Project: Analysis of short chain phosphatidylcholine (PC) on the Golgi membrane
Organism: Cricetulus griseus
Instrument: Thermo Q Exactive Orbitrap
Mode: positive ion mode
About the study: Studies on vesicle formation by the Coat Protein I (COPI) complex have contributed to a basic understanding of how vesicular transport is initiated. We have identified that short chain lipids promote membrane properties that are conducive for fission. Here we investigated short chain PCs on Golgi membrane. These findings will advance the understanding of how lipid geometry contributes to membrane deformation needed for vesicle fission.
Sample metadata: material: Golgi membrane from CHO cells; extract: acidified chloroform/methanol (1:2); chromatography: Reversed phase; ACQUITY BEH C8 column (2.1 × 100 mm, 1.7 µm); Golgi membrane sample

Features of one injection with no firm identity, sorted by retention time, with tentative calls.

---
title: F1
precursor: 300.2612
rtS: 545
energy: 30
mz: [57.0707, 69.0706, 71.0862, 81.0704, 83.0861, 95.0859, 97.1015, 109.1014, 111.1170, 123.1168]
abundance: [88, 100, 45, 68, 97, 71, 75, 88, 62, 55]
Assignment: Ion C18H35O3+, likely [M+H]+ of C18H34O3; structure open. The selected precursor is its M+1 isotope peak.

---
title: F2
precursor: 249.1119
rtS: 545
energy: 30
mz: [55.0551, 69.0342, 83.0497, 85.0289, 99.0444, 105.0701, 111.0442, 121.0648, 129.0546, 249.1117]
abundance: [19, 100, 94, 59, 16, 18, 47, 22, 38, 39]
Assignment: Tentative composition C14H17O4+. This spectrum alone may not be enough to confirm it.
Assigned peaks: 55.0551 C4H7+; 69.0342 C4H5O+; 83.0497 C5H7O+; 85.0289 C4H5O2+; 99.0444 C5H7O2+; 105.0701 C8H9+; 111.0442 C6H7O2+; 121.0648 C8H9O+; 129.0546 C6H9O3+; 249.1117 precursor

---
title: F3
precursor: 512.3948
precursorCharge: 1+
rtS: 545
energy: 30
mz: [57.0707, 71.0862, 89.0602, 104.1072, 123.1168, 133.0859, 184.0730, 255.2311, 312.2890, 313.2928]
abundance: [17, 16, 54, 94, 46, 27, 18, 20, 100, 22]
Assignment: Ion C29H54NO6+, likely [M+H]+ of C29H53NO6; structure open. This scan alone may not settle the call.
Assigned peaks: 57.0707 C4H9+; 71.0862 C5H11+; 104.1072 C5H14NO+; 184.0730 C9H12O4+•
Chance of each structure for C29H53NO6 [M+H]+: CCCCCCCCCCCCCC(=O)OCCN1C(C)(C)CC(OC(=O)CCC(=O)O)CC1(C)C (in silico), p=13%; other, p=87%
